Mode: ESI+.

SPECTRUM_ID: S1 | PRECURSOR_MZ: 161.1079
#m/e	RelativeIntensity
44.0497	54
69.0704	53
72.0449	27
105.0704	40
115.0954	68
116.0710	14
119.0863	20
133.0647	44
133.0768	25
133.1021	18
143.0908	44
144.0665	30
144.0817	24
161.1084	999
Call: C10H13N2+; most likely C10H12N2 as [M+H]+. No structure assigned. Collision energy 20.

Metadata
Acquired on: Thermo Orbitrap Exploris 480
Sample: extract: 50% methanol, C18 solid phase extraction; material: feces; clinical group: ME/CFS patient; chromatography: Reversed phase; CORTECS UPLC T3 (50 x 2.1mm, 1.6um); sample source: Fecal sample
Data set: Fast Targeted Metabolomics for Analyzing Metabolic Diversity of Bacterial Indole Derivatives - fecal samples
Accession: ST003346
